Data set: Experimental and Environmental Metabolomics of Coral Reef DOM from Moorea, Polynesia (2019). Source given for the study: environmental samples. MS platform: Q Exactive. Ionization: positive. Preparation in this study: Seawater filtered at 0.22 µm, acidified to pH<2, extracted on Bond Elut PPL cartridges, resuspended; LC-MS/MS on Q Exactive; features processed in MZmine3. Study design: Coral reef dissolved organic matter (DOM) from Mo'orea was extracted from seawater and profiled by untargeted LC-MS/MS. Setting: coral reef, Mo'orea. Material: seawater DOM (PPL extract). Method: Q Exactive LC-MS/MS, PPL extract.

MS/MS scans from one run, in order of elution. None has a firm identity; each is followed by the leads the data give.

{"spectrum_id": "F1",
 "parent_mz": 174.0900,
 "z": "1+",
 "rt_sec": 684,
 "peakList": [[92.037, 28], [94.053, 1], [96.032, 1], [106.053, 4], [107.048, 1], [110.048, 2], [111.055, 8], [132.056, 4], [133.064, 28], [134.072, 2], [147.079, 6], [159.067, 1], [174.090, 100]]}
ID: Losses from the precursor: HCN to 147.079. By mass alone: 134.072 C7H8N3+, 132.056 C7H6N3+. No formula scored well. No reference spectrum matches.

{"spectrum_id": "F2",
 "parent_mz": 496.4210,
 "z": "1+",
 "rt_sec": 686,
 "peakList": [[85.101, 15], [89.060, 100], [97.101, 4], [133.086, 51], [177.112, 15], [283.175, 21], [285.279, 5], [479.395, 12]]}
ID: Ion C26H58NO7+, likely [M+NH4]+ of C26H54O7; structure open.
Peaks:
- 85.101 C6H13+
- 97.101 C7H13+
- 283.175 C12H27O7+
- 479.395 C26H55O7+ loss of NH3
Candidates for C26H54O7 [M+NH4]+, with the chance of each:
- 3,6,9,12,15,18-Hexaoxadotriacontan-1-ol, CCCCCCCCCCCCCCOCCOCCOCCOCCOCCOCCO, p=0.30
- CCCCCCCCCCCCC(C)OCCOCCOCCOCCOCCOCCO (in silico), p=0.07
- other, p=0.63

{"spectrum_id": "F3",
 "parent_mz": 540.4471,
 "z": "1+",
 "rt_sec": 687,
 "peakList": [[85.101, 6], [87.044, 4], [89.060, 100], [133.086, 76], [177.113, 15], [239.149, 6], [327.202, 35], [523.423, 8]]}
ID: Tentatively CCCCCCCCCCCCCCOCCOCCOCCOCCOCCOCCOCCO or a related isomer (C28H58O8, [M+NH4]+). Class: Organooxygen compounds.
Peaks:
- 85.101 C6H13+
- 87.044 C4H7O2+
- 239.149 C10H23O6+
- 327.202 C14H31O8+
Candidates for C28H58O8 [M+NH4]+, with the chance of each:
- CCCCCCCCCCCCCCOCCOCCOCCOCCOCCOCCOCCO, p=0.59
- other, p=0.41

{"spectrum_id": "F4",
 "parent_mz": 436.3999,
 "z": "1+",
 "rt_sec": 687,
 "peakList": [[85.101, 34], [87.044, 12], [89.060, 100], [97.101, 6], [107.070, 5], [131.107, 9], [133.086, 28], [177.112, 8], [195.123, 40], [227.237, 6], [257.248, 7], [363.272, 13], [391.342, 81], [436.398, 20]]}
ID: Tentatively 2-[2-[2-(2-hexadecoxyethoxy)ethoxy]ethoxy]ethanol, CCCCCCCCCCCCCCCCOCCOCCOCCOCCO or a related isomer (C24H50O5, [M+NH4]+). Class: Organooxygen compounds.
Peaks:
- 85.101 C6H13+
- 87.044 C4H7O2+
- 97.101 C7H13+
- 107.070 C4H11O3+
- 131.107 C7H15O2+
- 195.123 C8H19O5+
- 227.237 C15H31O+
- 391.342 C22H47O5+ loss of C2H7N
- 436.398 C24H54NO5+ (precursor)
Candidates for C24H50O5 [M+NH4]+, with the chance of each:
- 2-[2-[2-(2-hexadecoxyethoxy)ethoxy]ethoxy]ethanol, CCCCCCCCCCCCCCCCOCCOCCOCCOCCO, p=0.61
- other, p=0.39

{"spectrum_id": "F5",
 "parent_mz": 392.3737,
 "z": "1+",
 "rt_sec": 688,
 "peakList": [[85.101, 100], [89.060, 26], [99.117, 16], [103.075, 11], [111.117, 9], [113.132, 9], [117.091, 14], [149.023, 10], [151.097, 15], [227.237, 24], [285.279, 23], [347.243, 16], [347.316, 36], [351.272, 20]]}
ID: Ion C22H50NO4+, likely [M+NH4]+ of C22H46O4; structure open. Class: Organooxygen compounds.
Peaks:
- 85.101 C6H13+
- 99.117 C7H15+
- 103.075 C5H11O2+
- 111.117 C8H15+
- 113.132 C8H17+
- 117.091 C6H13O2+
- 151.097 C6H15O4+
- 347.316 C20H43O4+ loss of C2H7N

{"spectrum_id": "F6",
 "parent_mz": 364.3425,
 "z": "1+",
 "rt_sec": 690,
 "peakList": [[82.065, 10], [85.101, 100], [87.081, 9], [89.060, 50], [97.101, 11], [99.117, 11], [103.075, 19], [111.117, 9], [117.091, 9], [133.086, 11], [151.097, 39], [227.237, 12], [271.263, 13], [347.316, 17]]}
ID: Ion C20H46NO4+, likely [M+NH4]+ of C20H42O4; structure open. Class: Organooxygen compounds.
Peaks:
- 85.101 C6H13+
- 87.081 C5H11O+
- 97.101 C7H13+
- 99.117 C7H15+
- 103.075 C5H11O2+
- 111.117 C8H15+
- 117.091 C6H13O2+
- 151.097 C6H15O4+
- 271.263 C17H35O2+ loss of C3H11NO2
- 347.316 C20H43O4+ loss of NH3
Candidates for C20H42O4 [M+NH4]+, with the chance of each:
- 2-[2-(2-tetradecoxyethoxy)ethoxy]ethanol, CCCCCCCCCCCCCCOCCOCCOCCO, p=0.10
- CCCCCCCCCCCCOCCOCC(C)OCC(C)O (in silico), p=0.06
- other, p=0.84

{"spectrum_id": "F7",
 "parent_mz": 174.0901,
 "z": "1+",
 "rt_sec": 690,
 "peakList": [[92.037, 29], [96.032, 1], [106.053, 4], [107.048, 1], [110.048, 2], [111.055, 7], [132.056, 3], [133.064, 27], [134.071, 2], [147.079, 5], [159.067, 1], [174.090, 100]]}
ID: Losses from the precursor: HCN to 147.079. By mass alone: 134.071 C7H8N3+, 132.056 C7H6N3+. No formula scored well. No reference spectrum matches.

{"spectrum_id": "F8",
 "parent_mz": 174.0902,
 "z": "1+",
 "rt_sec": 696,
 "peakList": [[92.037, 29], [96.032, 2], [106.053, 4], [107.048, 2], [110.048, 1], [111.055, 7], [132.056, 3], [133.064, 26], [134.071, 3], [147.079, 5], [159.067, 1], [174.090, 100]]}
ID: Losses from the precursor: HCN to 147.079. By mass alone: 134.071 C7H8N3+, 132.056 C7H6N3+. No formula scored well. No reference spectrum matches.

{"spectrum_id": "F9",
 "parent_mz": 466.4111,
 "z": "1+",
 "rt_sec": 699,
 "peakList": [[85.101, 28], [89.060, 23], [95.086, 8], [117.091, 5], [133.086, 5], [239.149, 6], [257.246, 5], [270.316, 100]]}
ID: Best ion formula, uncertain: C25H56NO6+.
Peaks:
- 85.101 C6H13+
- 95.086 C7H11+
- 117.091 C6H13O2+
- 239.149 C10H23O6+
- 270.316 C18H40N+ loss of C7H16O6

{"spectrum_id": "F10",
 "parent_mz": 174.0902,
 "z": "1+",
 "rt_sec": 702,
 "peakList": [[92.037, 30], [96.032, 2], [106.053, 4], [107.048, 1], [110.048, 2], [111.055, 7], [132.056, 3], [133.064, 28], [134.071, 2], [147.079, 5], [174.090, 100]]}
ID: Losses from the precursor: HCN to 147.079. By mass alone: 134.071 C7H8N3+, 132.056 C7H6N3+. No formula scored well. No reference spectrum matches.

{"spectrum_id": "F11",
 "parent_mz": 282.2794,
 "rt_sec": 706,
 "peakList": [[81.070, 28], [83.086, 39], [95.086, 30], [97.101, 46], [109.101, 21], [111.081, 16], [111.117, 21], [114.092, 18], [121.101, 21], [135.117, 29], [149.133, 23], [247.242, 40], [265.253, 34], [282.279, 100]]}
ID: A weak lead: FA 18:1 amide, C18H35NO, [M+H]+.
Peaks:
- 81.070 C6H9+
- 83.086 C6H11+ loss of C12H25NO
- 95.086 C7H11+ loss of C11H25NO
- 97.101 C7H13+ loss of C11H23NO
- 109.101 C8H13+ loss of C10H23NO
- 111.081 C7H11O+ loss of C11H25N
- 111.117 C8H15+ loss of C10H21NO
- 114.092 C6H12NO+ loss of C12H24
- 121.101 C9H13+ loss of C9H23NO
- 135.117 C10H15+ loss of C8H21NO
- 149.133 C11H17+ loss of C7H19NO
- 247.242 C18H31+ loss of H2O + NH3
- 265.253 C18H33O+ loss of NH3
- 282.279 C18H36NO+ (precursor)

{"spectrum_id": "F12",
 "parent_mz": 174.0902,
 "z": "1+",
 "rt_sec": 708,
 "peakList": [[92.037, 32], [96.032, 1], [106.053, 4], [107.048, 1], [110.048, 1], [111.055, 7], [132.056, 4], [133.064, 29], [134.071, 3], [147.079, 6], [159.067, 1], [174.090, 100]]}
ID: Losses from the precursor: HCN to 147.079. By mass alone: 134.071 C7H8N3+, 132.056 C7H6N3+. No formula scored well. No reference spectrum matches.

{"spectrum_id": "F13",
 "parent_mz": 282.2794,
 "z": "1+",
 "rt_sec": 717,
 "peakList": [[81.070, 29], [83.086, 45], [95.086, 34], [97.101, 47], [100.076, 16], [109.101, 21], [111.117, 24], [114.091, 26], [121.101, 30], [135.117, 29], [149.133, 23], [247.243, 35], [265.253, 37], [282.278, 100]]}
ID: A weak lead: FA 18:1 amide, C18H35NO, [M+H]+.
Peaks:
- 81.070 C6H9+
- 83.086 C6H11+ loss of C12H25NO
- 95.086 C7H11+ loss of C11H25NO
- 97.101 C7H13+ loss of C11H23NO
- 100.076 C5H10NO+ loss of C13H26
- 109.101 C8H13+ loss of C10H23NO
- 111.117 C8H15+ loss of C10H21NO
- 114.091 C6H12NO+ loss of C12H24
- 121.101 C9H13+ loss of C9H23NO
- 135.117 C10H15+ loss of C8H21NO
- 149.133 C11H17+ loss of C7H19NO
- 247.243 C18H31+ loss of H2O + NH3
- 265.253 C18H33O+ loss of NH3
- 282.278 C18H36NO+ (precursor)

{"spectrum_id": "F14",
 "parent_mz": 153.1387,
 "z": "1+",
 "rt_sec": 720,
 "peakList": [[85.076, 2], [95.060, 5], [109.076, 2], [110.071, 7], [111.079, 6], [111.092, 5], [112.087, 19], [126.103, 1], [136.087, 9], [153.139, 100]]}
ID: Best ion formula, uncertain: C9H17N2+. This spectrum alone may not be enough to confirm it.

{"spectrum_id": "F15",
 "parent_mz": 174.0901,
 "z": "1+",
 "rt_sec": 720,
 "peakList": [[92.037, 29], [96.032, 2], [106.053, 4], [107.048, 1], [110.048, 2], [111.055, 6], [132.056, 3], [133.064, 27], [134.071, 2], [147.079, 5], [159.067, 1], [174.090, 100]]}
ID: Losses from the precursor: HCN to 147.079. By mass alone: 134.071 C7H8N3+, 132.056 C7H6N3+. No formula scored well. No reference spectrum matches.
